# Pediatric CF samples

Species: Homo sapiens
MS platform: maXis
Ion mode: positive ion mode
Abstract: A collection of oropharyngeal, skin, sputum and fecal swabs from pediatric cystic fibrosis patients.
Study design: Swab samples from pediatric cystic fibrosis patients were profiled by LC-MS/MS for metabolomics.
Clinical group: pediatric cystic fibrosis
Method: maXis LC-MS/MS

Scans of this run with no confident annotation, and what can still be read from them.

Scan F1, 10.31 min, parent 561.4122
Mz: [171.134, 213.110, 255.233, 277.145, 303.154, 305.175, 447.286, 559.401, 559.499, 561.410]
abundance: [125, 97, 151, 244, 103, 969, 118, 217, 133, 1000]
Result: Tentative composition C32H58NaO6+. A better scan would help confirm this.

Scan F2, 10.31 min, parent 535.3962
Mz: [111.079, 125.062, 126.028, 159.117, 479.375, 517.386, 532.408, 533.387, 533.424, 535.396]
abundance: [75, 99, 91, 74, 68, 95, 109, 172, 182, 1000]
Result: Tentative composition C30H56NaO6+. This ion alone may not settle the call.

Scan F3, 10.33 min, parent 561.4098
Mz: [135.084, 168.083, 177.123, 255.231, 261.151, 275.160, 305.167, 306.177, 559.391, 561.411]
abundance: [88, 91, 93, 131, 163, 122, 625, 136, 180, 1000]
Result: Tentative composition C32H58NaO6+. A better scan would help confirm this.

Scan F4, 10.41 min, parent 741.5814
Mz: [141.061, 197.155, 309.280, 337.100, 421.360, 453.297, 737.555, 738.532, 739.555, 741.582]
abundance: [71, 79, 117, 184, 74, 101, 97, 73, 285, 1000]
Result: Tentative composition C40H83N2NaO6P+. This ion alone may not settle the call.

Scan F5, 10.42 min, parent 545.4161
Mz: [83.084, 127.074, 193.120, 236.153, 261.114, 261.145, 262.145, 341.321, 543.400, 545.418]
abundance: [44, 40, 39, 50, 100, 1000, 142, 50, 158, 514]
ion: [null, null, null, null, null, "C14H22NaO3+", null, "C25H41+", null, "precursor"]
Result: C32H58NaO5+; most likely C32H58O5 as [M+Na]+. No structure assigned.
Candidates for C32H58O5 [M+Na]+, with the chance of each: CCCCCCCCCCCCCCCCCC(=O)OC1CCC(C)C23OC(C)C(CC(O)C12C)C3O (in silico): 0.04; CCCCCCCCCCCCCCCCCC(=O)OC1CCC(O)C2CC(=O)OC(C)CCCCC12 (in silico): 0.03; CCCCCCCCCCCCCCCCCOC1OC2OC3(C)CCC4C(C)CCC(C1C)C24OO3 (in silico): 0.03; other: 0.90

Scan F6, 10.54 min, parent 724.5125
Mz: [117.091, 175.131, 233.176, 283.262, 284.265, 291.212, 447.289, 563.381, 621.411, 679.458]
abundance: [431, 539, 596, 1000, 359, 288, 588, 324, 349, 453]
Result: Low-mass fragments fit 117.091 C6H13O2+.

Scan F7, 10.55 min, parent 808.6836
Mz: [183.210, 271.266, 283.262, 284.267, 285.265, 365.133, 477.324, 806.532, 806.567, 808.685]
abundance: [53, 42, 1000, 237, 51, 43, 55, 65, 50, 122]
ion: ["C13H27+", null, "C18H35O2+", null, null, null, null, null, null, "precursor"]
Result: Tentatively CCCCCCCCCCCCCCCC(=O)OCCOCCOCCOCCOCCOCCOCCOCCOCCCCCCCCCCCCC or a related isomer (C45H90O10, [M+NH4]+). A better scan would help confirm this.
Candidates for C45H90O10 [M+NH4]+, with the chance of each: CCCCCCCCCCCCCCCC(=O)OCCOCCOCCOCCOCCOCCOCCOCCOCCCCCCCCCCCCC: 0.69; other: 0.31

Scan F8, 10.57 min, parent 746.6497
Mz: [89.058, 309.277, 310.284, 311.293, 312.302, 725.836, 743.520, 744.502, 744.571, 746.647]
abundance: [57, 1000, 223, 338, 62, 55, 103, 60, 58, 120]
ion: [null, "C20H37O2+", null, "C20H39O2+", null, null, null, null, null, "precursor"]
Result: Tentative composition C43H88NO8+. This ion alone may not settle the call.

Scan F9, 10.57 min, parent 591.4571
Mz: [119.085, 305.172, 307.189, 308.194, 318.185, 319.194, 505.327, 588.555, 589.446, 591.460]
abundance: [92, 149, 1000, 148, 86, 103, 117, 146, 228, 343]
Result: Low-mass fragments fit 119.085 C9H11+.

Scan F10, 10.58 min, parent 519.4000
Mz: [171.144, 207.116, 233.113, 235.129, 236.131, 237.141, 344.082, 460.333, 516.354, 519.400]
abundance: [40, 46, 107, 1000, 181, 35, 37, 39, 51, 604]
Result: Tentative formulas, best first: C27H55N2O7+ 0.08.

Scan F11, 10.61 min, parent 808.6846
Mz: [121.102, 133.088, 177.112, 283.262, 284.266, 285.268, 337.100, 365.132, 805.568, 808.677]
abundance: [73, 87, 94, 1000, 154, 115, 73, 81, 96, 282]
ion: [null, null, null, "C18H35O2+", null, null, null, null, null, "precursor"]
Result: Tentatively CCCCCCCCCCCCCCCC(=O)OCCOCCOCCOCCOCCOCCOCCOCCOCCCCCCCCCCCCC or a related isomer (C45H90O10, [M+NH4]+). A better scan would help confirm this.
Candidates for C45H90O10 [M+NH4]+, with the chance of each: CCCCCCCCCCCCCCCC(=O)OCCOCCOCCOCCOCCOCCOCCOCCOCCCCCCCCCCCCC: 0.70; other: 0.30

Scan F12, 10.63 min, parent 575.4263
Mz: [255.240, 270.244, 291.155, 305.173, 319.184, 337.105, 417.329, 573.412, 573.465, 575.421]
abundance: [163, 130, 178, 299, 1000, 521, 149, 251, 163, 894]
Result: Unassigned.

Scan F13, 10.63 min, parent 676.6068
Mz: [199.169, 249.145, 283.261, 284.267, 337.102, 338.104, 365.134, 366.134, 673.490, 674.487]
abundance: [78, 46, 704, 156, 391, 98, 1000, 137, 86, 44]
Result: Tentative composition C39H82NO7+.

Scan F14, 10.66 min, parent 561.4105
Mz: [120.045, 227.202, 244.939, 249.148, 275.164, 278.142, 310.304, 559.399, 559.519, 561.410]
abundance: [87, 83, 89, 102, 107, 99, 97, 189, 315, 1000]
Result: Tentative composition C34H57O6+. A better scan would help confirm this.

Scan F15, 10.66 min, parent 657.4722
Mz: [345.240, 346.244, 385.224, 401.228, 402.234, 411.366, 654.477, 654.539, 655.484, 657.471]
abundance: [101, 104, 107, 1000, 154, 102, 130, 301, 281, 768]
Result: Tentative composition C40H65O7+. A better scan would help confirm this. Some main peaks are unassigned, so the spectrum may be mixed.

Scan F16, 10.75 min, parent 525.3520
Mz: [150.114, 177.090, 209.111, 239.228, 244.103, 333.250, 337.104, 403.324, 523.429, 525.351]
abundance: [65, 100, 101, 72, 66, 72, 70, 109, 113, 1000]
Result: Tentative composition C31H50NaO5+. A better scan would help confirm this.

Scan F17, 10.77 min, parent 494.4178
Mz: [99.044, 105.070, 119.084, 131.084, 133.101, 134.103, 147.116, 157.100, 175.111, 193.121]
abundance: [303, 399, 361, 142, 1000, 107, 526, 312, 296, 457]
ion: ["C5H7O2+", "C8H9+", "C9H11+", "C10H11+", "C10H13+", null, "C11H15+", "C12H13+", "C12H15O+", null]
Result: C30H56NO4+; most likely C30H52O4 as [M+NH4]+. No structure assigned.

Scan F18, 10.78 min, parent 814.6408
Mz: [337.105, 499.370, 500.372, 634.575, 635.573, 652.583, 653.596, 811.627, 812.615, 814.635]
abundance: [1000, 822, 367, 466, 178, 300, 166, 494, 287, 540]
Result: Tentative composition C46H88NO10+. A better scan would help confirm this.

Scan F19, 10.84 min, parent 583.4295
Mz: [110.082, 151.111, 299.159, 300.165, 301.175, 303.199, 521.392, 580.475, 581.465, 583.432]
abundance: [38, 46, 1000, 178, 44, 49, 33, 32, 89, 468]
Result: Tentative composition C35H60NaO5+. This ion alone may not settle the call.

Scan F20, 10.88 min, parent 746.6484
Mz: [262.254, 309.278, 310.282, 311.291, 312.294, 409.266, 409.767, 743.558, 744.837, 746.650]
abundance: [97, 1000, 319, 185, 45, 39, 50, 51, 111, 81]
ion: [null, "C20H37O2+", null, null, null, null, null, null, null, "precursor"]
Result: Tentative composition C43H88NO8+. This ion alone may not settle the call.

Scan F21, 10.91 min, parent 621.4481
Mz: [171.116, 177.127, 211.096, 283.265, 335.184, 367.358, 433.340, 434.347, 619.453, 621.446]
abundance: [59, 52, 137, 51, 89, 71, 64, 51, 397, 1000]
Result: Tentative composition C38H62NaO5+. This ion alone may not settle the call.

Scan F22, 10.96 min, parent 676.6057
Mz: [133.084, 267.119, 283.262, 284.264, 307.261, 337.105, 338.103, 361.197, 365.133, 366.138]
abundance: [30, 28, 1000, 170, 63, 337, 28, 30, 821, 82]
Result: Likely CCCCCCCCCCCCCCCC(=O)OCCOCCOCCOCCOCCOCCCCCCCCCCCCC or a close isomer (C39H78O7, [M+NH4]+).

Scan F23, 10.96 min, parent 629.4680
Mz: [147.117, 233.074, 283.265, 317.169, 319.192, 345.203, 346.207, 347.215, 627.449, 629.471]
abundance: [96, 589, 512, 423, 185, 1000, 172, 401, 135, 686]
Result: Low-mass fragments fit 147.117 C11H15+.

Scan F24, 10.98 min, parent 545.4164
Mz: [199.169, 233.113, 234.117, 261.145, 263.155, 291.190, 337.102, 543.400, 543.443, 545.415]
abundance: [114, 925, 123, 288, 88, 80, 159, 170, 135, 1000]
ion: ["C12H23O2+", "C12H18NaO3+", null, "C14H22NaO3+", null, null, null, null, null, "precursor"]
Result: C32H58NaO5+; most likely C32H58O5 as [M+Na]+. No structure assigned. A better scan would help confirm this.

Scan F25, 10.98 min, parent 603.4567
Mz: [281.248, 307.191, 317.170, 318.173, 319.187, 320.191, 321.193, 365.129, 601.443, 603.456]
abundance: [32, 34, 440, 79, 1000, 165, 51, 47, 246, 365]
ion: [null, null, "C17H26NaO4+", null, "C17H28NaO4+", null, null, null, null, "precursor"]
Result: Tentative composition C35H64NaO6+.
Candidates for C35H64O6 [M+Na]+, with the chance of each: Giganin, CCCCCCCCCCCCCCC(O)C(O)CCC=CCCC(O)CCCCCC(O)CC1=CC(C)OC1=O: 0.10; Murisolin, CCCCCCCCCCCCC(O)C1CCC(C(O)CCCCCCCCCCC(O)CC2=CC(C)OC2=O)O1: 0.05; CCCCCCCCCCCCCCC(O)C1CC(O)C(CCCCCCCCCC(O)CC2=CC(C)OC2=O)O1: 0.04; Corossoline, CCCCCCCCCCCCC(O)C1CCC(C(O)CCCCC(O)CCCCCCCC2=CC(C)OC2=O)O1: 0.04; Longifolicin, CCCCCCCCCCCCCCC(O)C1CCC(C(O)CCC(O)CCCCCCCC2=CC(C)OC2=O)O1: 0.03; other: 0.74

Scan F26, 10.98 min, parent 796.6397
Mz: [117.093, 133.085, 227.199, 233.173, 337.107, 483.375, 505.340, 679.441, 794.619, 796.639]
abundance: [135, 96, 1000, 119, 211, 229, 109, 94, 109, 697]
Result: Unassigned.

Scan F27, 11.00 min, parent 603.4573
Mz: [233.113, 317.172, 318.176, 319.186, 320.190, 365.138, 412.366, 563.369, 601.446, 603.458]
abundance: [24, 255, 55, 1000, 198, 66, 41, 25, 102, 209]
ion: [null, "C17H26NaO4+", null, "C17H28NaO4+", null, null, null, null, null, "precursor"]
Result: Tentative composition C35H64NaO6+.
Candidates for C35H64O6 [M+Na]+, with the chance of each: Giganin, CCCCCCCCCCCCCCC(O)C(O)CCC=CCCC(O)CCCCCC(O)CC1=CC(C)OC1=O: 0.10; Murisolin, CCCCCCCCCCCCC(O)C1CCC(C(O)CCCCCCCCCCC(O)CC2=CC(C)OC2=O)O1: 0.05; CCCCCCCCCCCCCCC(O)C1CC(O)C(CCCCCCCCCC(O)CC2=CC(C)OC2=O)O1: 0.04; Corossoline, CCCCCCCCCCCCC(O)C1CCC(C(O)CCCCC(O)CCCCCCCC2=CC(C)OC2=O)O1: 0.04; Longifolicin, CCCCCCCCCCCCCCC(O)C1CCC(C(O)CCC(O)CCCCCCCC2=CC(C)OC2=O)O1: 0.03; other: 0.74

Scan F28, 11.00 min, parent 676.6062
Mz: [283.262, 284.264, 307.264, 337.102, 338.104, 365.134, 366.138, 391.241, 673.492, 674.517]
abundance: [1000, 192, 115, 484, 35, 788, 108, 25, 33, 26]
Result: Likely CCCCCCCCCCCCCCCC(=O)OCCOCCOCCOCCOCCOCCCCCCCCCCCCC or a close isomer (C39H78O7, [M+NH4]+).

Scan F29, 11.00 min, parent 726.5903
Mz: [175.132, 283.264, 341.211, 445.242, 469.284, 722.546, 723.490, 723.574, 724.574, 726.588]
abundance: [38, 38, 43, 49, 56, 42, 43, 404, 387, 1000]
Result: No confident match or formula.

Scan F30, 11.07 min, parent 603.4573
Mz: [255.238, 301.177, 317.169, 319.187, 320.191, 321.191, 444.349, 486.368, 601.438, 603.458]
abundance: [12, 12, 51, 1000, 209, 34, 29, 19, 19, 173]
ion: [null, null, null, "C17H28NaO4+", null, null, null, null, null, "precursor"]
Result: Tentative composition C35H64NaO6+.
Candidates for C35H64O6 [M+Na]+, with the chance of each: Longifolicin, CCCCCCCCCCCCCCC(O)C1CCC(C(O)CCC(O)CCCCCCCC2=CC(C)OC2=O)O1: 0.04; Murisolin, CCCCCCCCCCCCC(O)C1CCC(C(O)CCCCCCCCCCC(O)CC2=CC(C)OC2=O)O1: 0.04; Corossoline, CCCCCCCCCCCCC(O)C1CCC(C(O)CCCCC(O)CCCCCCCC2=CC(C)OC2=O)O1: 0.03; other: 0.89

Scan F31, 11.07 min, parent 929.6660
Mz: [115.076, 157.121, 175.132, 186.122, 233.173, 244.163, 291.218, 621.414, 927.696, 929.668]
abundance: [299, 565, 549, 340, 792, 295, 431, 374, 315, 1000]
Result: No confident match or formula.

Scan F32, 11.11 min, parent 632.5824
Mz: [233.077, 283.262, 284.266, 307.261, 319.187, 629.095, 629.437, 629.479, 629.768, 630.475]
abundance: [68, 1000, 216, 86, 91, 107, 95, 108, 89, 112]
ion: [null, "C18H35O2+", null, "C20H35O2+", null, null, null, null, null, null]
Result: Tentatively CCCCCCCCCCCCCCCC(=O)OCCOCCOCCOCCOCCCCCCCCCCCCC or a related isomer (C37H74O6, [M+NH4]+). Class: Fatty Acyls. A better scan would help confirm this.
Candidates for C37H74O6 [M+NH4]+, with the chance of each: CCCCCCCCCCCCCCCC(=O)OCCOCCOCCOCCOCCCCCCCCCCCCC: 0.36; other: 0.64

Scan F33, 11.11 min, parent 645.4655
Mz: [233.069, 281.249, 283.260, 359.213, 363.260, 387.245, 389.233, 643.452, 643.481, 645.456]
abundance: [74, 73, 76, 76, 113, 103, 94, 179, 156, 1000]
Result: Unknown.

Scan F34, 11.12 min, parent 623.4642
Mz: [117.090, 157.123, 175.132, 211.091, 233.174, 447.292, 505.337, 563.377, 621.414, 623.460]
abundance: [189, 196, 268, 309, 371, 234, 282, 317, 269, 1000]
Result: Tentative composition C38H64NaO5+. This ion alone may not settle the call.
